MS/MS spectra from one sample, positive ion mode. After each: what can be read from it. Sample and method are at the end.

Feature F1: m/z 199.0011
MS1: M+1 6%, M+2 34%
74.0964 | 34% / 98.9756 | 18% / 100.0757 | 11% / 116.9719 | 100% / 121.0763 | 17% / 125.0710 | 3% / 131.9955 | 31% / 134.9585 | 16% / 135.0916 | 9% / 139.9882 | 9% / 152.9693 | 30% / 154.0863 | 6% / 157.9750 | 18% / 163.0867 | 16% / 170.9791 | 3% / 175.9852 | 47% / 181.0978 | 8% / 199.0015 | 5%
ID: Likely inorganic or metal-containing ion. RT = 2.6 min Energy setting: 40.

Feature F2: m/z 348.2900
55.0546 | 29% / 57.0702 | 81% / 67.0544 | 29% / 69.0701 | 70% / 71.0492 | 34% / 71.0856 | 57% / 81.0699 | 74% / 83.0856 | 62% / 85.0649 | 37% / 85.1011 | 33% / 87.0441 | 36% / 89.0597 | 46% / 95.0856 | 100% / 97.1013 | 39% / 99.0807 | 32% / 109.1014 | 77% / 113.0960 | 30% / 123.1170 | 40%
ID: Low-mass fragments fit 123.1170 C9H15+, 109.1014 C8H13+, 99.0807 C6H11O+, 97.1013 C7H13+, 95.0856 C7H11+, 89.0597 C4H9O2+, 87.0441 C4H7O2+, 85.1011 C6H13+, 85.0649 C5H9O+, 83.0856 C6H11+, 81.0699 C6H9+, 71.0856 C5H11+, 71.0492 C4H7O+, 69.0701 C5H9+, 67.0544 C5H7+, 57.0702 C4H9+, 55.0546 C4H7+. Often a marker: 89.0597 (polyethylene glycol unit); isomers are possible. The spectrum may be mixed. RT = 3.1 min Energy setting: 40.

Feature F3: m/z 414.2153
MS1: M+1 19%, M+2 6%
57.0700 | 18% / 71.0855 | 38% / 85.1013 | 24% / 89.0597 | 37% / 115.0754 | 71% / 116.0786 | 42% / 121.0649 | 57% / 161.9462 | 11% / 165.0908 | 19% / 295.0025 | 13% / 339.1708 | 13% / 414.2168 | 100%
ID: Tentative composition C21H33KN3O3+. Another ion of the same compound would help confirm this. RT = 3.1 min Energy setting: 40.
Peak formulas, by exact mass: 414.2168: precursor; 165.0908: C10H13O2+; 121.0649: C8H9O+; 115.0754: C6H11O2+; 85.1013: C6H13+; 71.0855: C5H11+; 57.0700: C4H9+

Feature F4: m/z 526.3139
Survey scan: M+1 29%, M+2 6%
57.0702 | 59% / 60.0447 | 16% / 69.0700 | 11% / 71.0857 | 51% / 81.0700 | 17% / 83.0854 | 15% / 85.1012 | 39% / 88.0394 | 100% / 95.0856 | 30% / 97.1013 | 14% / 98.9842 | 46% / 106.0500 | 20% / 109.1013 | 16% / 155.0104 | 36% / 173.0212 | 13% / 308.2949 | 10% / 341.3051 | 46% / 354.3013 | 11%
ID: Tentatively the lipid LPS 18:0 (C24H48NO9P, [M+H]+). RT = 6.2 min Energy setting: 40.
Peak formulas, by exact mass: 354.3013: C21H40NO3+; 341.3051: C21H41O3+; 308.2949: C20H38NO+; 173.0212: C3H10O6P+; 155.0104: C3H8O5P+; 109.1013: C8H13+; 106.0500: C3H8NO3+; 98.9842: H4O4P+; 97.1013: C7H13+; 95.0856: C7H11+; 88.0394: C3H6NO2+; 85.1012: C6H13+; 83.0854: C6H11+; 81.0700: C6H9+; 71.0857: C5H11+; 69.0700: C5H9+; 60.0447: C2H6NO+; 57.0702: C4H9+

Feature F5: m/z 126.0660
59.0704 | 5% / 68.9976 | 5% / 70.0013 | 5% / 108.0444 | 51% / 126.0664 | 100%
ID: Tentative composition C5H8N3O+. The spectrum may be mixed. RT = 6.8 min Energy setting: 40.

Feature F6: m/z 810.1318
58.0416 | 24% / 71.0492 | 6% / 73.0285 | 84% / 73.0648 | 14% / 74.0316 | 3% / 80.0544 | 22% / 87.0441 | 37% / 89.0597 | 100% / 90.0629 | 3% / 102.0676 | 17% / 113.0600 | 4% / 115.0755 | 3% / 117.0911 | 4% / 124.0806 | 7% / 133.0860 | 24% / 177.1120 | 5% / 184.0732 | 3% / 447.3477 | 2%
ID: Low-mass fragments fit 89.0597 C4H9O2+, 87.0441 C4H7O2+, 73.0648 C4H9O+, 73.0285 C3H5O2+, 71.0492 C4H7O+. Often a marker: 89.0597 (polyethylene glycol unit); isomers are possible. The spectrum may be mixed. RT = 6.8 min Energy setting: 40.

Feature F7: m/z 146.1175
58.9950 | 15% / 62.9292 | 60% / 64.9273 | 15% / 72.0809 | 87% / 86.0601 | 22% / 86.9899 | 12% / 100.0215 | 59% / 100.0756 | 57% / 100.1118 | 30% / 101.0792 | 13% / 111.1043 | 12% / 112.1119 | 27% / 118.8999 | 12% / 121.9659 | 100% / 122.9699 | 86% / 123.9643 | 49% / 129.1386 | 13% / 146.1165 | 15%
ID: Ion formula C7H16NO2+; adduct and structure open. Much of the strong signal is not assigned to this ion. The spectrum may be mixed. RT = 7.2 min Energy setting: 40.

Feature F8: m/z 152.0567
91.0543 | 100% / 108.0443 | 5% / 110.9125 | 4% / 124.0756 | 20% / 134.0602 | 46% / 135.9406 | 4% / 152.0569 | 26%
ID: Tentative composition C5H6N5O+. The call may need more than this one scan. Much of the strong signal is not assigned to this ion. The spectrum may be mixed. RT = 7.3 min Energy setting: 40.

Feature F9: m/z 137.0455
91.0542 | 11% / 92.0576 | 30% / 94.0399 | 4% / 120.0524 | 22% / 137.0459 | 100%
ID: Tentative composition C5H5N4O+. The call may need more than this one scan. The spectrum may be mixed. RT = 8.4 min Energy setting: 40.

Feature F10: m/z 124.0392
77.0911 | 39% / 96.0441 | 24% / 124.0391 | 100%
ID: Tentative composition C6H6NO2+. This scan alone may not settle the call. The spectrum may be mixed. RT = 8.7 min Energy setting: 40.

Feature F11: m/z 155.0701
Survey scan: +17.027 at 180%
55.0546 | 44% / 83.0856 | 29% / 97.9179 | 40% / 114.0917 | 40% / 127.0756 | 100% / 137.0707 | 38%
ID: Tentative composition C8H11O3+. RT = 8.9 min Energy setting: 40.
Structure candidates for C8H10O3 [M+H]+, most likely first: 2-acetyl-4,5-dimethylfuran-3-one, CC(=O)C1OC(C)=C(C)C1=O 0.14; 4-acetyl-5-oxohex-3-enal, CC(=O)C(=CCC=O)C(C)=O 0.05; other 0.81
Peak formulas, by exact mass: 127.0756: C7H11O2+ (loss of CO); 83.0856: C6H11+ (loss of C2O3); 55.0546: C4H7+

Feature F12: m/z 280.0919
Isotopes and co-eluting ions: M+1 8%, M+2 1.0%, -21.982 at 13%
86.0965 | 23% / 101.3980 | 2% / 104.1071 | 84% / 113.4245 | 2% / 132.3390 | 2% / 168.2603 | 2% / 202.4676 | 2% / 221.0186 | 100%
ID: Glycero-3-phosphocholine, C[N+](C)(C)CCOP(=O)([O-])OCC(O)CO; C8H20NO6P, [M+Na]+. No standard was run. Likely class: Glycerophospholipids. RT = 10.5 min Energy setting: 40.
Structure candidates for C8H20NO6P [M+Na]+, most likely first: Glycero-3-phosphocholine, C[N+](C)(C)CCOP(=O)([O-])OCC(O)CO 0.98; other 0.02
Peak formulas, by exact mass: 221.0186: C5H11NaO6P+ (loss of C3H9N); 104.1071: C5H14NO+ choline; 86.0965: C5H12N+

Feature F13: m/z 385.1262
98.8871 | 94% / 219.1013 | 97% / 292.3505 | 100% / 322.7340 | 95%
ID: Tentative composition C19H22NaO7+. Much of the strong signal is not assigned to this ion. RT = 10.7 min Energy setting: 40.

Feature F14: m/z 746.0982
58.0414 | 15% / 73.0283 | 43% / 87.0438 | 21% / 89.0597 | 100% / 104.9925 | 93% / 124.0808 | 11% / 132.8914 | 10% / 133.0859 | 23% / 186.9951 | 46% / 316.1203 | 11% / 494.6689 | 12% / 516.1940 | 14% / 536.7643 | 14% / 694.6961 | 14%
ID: Low-mass fragments fit 89.0597 C4H9O2+, 87.0438 C4H7O2+, 73.0283 C3H5O2+. Often a marker: 89.0597 (polyethylene glycol unit); isomers are possible. The spectrum may be mixed. RT = 10.8 min Energy setting: 40.

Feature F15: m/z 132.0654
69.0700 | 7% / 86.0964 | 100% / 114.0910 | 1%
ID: Tentative composition C5H10NO3+. Much of the strong signal is not assigned to this ion. The spectrum may be mixed. RT = 11.5 min Energy setting: 40.

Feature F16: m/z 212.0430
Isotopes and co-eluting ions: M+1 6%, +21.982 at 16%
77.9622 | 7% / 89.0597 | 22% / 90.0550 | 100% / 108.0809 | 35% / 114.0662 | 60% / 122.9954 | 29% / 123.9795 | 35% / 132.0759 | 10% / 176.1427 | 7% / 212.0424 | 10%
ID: Likely Phosphocreatine, CN(CC(=O)O)C(=N)NP(=O)(O)O (C4H10N3O5P, [M+H]+). Likely class: Carboxylic acids and derivatives. RT = 14.2 min Energy setting: 40.
Structure candidates for C4H10N3O5P [M+H]+, most likely first: Phosphocreatine, CN(CC(=O)O)C(=N)NP(=O)(O)O 0.89; other 0.11
Peak formulas, by exact mass: 212.0424: precursor; 132.0759: C4H10N3O2+ (loss of HPO3); 123.9795: CH3NO4P+ (loss of C3H8N2O); 114.0662: C4H8N3O+ (loss of H3PO4); 90.0550: C3H8NO2+

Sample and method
Organism or sample type: Mus musculus
MS platform: Thermo Q Exactive Plus Orbitrap
Run details: material: bone marrow-derived macrophages; genotype: wild type; treatment: untreated; chromatography: HILIC; XBridge Amide (100 x 4.6mm, 3.5um)
Data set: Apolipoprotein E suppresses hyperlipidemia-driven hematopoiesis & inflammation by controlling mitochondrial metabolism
